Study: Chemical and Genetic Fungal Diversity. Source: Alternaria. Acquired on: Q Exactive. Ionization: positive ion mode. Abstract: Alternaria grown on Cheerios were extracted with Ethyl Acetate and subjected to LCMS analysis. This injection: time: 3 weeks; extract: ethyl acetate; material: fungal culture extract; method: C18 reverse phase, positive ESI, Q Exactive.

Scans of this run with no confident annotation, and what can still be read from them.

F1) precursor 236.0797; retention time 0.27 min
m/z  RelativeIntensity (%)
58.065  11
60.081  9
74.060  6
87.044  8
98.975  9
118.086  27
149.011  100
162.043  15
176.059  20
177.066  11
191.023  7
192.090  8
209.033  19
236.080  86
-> Mass differences fit C2H4O2 to 176.059. Ion formula probably C9H15KN3O2+. Another ion of the same compound would help confirm this.

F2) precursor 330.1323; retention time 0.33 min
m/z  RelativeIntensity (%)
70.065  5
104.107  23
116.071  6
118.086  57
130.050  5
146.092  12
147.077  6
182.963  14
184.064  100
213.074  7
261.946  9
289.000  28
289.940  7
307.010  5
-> By mass alone: 147.077 C5H11N2O3+, 146.092 C5H12N3O2+, 118.086 C5H12NO2+, 116.071 C5H10NO2+, 104.107 C5H14NO+. Commonly read as 104.107 (choline), though other structures fit. Formula: undetermined. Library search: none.

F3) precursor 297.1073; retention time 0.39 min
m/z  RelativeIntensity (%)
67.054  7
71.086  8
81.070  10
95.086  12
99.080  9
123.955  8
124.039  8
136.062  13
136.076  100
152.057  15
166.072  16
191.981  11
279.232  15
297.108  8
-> By mass alone: 166.072 C6H8N5O+, 136.076 C8H10NO+, 136.062 C5H6N5+, 95.086 C7H11+, 81.070 C6H9+. Commonly read as 136.076 (tyrosine immonium), though other structures fit. Formula: undetermined. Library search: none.

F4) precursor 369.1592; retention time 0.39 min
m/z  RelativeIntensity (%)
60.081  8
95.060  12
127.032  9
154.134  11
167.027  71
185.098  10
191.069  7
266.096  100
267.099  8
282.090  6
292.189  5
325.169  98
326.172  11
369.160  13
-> Mass differences fit CO2 to 325.169. By mass alone: 154.134 C8H16N3+, 95.060 C5H7N2+, 60.081 C3H10N+. Formula candidates: C16H25N4O4S+, score 0.31. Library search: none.

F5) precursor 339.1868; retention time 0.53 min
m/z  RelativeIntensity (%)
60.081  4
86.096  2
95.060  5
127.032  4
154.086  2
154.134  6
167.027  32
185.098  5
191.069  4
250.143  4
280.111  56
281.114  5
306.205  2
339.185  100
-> By mass alone: 154.134 C8H16N3+, 95.060 C5H7N2+, 60.081 C3H10N+. Formula: undetermined. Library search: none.

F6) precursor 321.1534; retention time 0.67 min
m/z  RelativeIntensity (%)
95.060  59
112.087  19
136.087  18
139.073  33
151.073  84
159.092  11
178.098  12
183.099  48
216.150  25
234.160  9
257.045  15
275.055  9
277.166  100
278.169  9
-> By mass alone: 136.087 C7H10N3+, 112.087 C5H10N3+, 95.060 C5H7N2+. Formula: undetermined. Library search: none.

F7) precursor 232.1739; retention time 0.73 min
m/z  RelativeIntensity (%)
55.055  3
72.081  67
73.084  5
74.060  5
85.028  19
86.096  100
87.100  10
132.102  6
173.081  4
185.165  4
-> [M+H]+ of C11H22N2O3; a weak lead is ValylIsoleucine, CCC(C)C(NC(=O)C(N)C(C)C)C(=O)O or something close to it. The selected precursor is its M+1 isotope peak.

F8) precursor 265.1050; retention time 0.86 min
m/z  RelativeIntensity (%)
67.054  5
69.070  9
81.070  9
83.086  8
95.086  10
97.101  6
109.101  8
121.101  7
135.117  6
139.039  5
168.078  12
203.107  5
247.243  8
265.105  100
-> By mass alone: 109.101 C8H13+, 95.086 C7H11+, 83.086 C6H11+, 81.070 C6H9+, 69.070 C5H9+. Formula: undetermined. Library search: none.

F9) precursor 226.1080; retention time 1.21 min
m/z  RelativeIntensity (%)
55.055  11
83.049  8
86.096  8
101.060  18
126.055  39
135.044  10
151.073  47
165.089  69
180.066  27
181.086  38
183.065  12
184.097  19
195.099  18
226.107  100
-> Mass differences fit C2H2O to 184.097, CH3NO to 181.086, C2H6O to 180.066, C3H9NO2 to 135.044. Fragment formulas: 181.086 C10H13O3+, 180.066 C9H10NO3+, 126.055 C6H8NO2+. Likely formula C11H15NO4 ([M+H]+, ion C11H16NO4+).

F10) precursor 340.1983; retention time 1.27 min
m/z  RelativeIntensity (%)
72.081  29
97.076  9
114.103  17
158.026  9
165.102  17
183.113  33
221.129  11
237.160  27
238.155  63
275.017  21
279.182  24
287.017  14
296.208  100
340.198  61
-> Mass differences fit CO2 to 296.208. By mass alone: 165.102 C9H13N2O+, 114.103 C5H12N3+, 97.076 C5H9N2+, 72.081 C4H10N+. Formula candidates: C15H26N5O4+, score 0.19. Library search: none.

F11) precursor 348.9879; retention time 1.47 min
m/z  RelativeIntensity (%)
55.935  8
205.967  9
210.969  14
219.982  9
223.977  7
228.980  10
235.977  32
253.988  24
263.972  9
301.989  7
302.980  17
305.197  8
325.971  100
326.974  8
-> Likely inorganic or metal-containing ion.

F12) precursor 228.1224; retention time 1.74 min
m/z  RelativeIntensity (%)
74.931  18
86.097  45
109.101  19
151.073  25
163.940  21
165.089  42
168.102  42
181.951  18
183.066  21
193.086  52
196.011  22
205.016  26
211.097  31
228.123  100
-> Mass differences fit NH3 to 211.097, H2O + NH3 to 193.086, C2H7N to 183.066, C2H4O2 to 168.102. Ion formula probably C11H18NO4+. A better scan would help confirm this.

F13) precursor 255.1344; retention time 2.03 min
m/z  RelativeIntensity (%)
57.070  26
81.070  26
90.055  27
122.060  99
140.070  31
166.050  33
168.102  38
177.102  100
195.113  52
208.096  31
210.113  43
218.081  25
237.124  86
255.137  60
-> Mass differences fit H2O to 237.124, CH3NO to 210.113, C2H4O2 to 195.113. Formula candidates: C12H19N2O4+, score 0.86. If right, neutral C12H18N2O4, [M+H]+. Under C12H19N2O4+: assigned ions: 237.124 C12H17N2O3+, 210.113 C11H16NO3+, 195.113 C10H15N2O2+, 177.102 C10H13N2O+, 168.102 C9H14NO2+, 122.060 C7H8NO+. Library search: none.

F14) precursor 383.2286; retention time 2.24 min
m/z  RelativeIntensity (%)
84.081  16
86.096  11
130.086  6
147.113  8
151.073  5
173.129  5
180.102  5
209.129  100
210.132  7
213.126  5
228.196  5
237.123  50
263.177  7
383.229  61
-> Fragment formulas: 237.123 C12H17N2O3+, 209.129 C11H17N2O2+, 147.113 C6H15N2O2+, 130.086 C6H12NO2+, 86.096 C5H12N+, 84.081 C5H10N+. Likely formula C18H30N4O5 ([M+H]+, ion C18H31N4O5+).

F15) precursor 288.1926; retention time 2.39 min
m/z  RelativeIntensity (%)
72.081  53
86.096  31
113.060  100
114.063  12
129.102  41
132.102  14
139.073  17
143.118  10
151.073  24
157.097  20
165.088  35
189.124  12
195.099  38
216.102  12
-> By mass alone: 157.097 C7H13N2O2+, 129.102 C6H13N2O+, 113.060 C6H9O2+, 86.096 C5H12N+, 72.081 C4H10N+. Commonly read as 86.096 (leucine or isoleucine immonium), though other structures fit. Formula: undetermined. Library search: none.

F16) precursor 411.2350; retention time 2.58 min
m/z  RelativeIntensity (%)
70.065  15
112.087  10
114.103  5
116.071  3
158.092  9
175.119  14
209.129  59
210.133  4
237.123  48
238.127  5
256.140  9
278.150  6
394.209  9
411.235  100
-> Mass differences fit NH3 to 394.209. Formula candidates: C18H31N6O5+, score 0.77. If right, neutral C18H30N6O5, [M+H]+. Under C18H31N6O5+: main product ions: 394.209 C18H28N5O5+, 237.123 C12H17N2O3+, 209.129 C11H17N2O2+, 175.119 C6H15N4O2+, 112.087 C5H10N3+, 70.065 C4H8N+. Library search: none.

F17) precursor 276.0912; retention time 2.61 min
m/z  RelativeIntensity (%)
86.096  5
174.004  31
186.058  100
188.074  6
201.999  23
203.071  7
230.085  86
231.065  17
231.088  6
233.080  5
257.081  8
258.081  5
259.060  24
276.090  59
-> Probably not a sample metabolite as such: calcium adduct ion, CaC13H18NO3+.

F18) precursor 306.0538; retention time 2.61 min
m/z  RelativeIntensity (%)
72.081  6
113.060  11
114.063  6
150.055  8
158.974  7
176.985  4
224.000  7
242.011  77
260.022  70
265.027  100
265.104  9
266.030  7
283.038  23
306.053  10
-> By mass alone: 113.060 C6H9O2+, 72.081 C4H10N+. Formula: undetermined. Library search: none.

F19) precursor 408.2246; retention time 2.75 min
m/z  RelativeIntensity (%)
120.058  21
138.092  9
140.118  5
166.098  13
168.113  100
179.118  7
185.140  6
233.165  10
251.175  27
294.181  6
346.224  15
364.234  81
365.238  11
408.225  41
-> Mass differences fit CO2 to 364.234. By mass alone: 168.113 C8H14N3O+, 166.098 C8H12N3O+, 140.118 C7H14N3+, 138.092 C8H12NO+. Formula candidates: C19H30N5O5+, score 0.11. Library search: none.

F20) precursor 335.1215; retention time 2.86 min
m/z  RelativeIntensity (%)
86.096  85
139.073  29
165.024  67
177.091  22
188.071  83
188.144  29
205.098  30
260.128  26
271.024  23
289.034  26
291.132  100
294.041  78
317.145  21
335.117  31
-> Mass differences fit CO2 to 291.132. By mass alone: 86.096 C5H12N+. Commonly read as 86.096 (leucine or isoleucine immonium), though other structures fit. Formula: undetermined. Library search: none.

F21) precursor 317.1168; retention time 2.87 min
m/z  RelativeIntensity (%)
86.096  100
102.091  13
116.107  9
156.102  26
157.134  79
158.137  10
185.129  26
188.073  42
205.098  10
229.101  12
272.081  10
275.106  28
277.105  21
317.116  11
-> Mass differences fit C2H2O to 275.106, C5H7NO3 to 188.073. Fragments: 275.106 C11H19N2O4S+, 188.073 C8H14NO2S+, 185.129 C9H17N2O2+, 157.134 C8H17N2O+, 156.102 C8H14NO2+, 86.096 C5H12N+. Likely formula C13H20N2O5S ([M+H]+, ion C13H21N2O5S+).

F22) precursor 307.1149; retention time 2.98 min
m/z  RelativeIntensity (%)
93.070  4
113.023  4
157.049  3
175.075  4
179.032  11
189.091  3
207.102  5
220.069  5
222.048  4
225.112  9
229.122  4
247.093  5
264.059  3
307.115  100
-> Mass differences fit C2H4O2 to 247.093. Ion formula probably C14H20NaO6+. A better scan would help confirm this.

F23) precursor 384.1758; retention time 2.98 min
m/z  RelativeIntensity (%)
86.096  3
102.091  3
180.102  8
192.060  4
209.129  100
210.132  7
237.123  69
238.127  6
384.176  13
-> Assigned ions: 237.123 C12H17N2O3+, 209.129 C11H17N2O2+. Ion formula probably C17H26N3O7+.

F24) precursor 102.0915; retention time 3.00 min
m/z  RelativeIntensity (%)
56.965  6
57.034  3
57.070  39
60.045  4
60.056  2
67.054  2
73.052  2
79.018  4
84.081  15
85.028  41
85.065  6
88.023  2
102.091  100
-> Mass differences fit NH3 to 85.065, H2O to 84.081, CH3NO to 57.070. Fragments: 85.065 C5H9O+, 84.081 C5H10N+, 60.045 C2H6NO+, 57.070 C4H9+. Ion formula C5H12NO+; adduct and structure open.

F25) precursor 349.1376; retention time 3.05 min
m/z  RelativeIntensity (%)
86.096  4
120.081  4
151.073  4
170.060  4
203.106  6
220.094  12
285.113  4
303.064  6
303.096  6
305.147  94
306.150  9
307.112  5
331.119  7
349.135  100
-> Mass differences fit CO2 to 305.147, C5H7NO3 to 220.094. Formula: undetermined. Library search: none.

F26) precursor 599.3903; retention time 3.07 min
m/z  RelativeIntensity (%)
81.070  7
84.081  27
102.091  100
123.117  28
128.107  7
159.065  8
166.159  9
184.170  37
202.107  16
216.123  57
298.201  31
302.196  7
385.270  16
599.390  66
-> Formula candidates: C31H55N2O9+, score 0.64. Under C31H55N2O9+: assigned ions: 298.201 C16H28NO4+, 216.123 C10H18NO4+, 184.170 C11H22NO+, 123.117 C9H15+, 102.091 C5H12NO+, 84.081 C5H10N+. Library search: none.

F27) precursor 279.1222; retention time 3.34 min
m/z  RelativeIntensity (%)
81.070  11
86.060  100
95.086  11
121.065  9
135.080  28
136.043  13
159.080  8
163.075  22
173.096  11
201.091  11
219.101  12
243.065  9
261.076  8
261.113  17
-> Mass differences fit H2O to 261.113, C2H4O2 to 219.101. Fragment formulas: 163.075 C10H11O2+, 135.080 C9H11O+. Likely formula C15H18O5 ([M+H]+, ion C15H19O5+).

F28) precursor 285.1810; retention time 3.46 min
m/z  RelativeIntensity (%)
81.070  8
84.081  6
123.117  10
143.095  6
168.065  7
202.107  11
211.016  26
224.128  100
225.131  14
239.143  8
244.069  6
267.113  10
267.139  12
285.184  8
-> Ion formula probably C14H25N2O4+. This spectrum alone may not be enough to confirm it.

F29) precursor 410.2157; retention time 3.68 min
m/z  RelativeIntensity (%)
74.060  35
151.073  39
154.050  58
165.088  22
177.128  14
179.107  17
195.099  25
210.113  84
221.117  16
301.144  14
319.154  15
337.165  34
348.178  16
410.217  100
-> By mass alone: 154.050 C7H8NO3+, 74.060 C3H8NO+. Formula: undetermined. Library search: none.
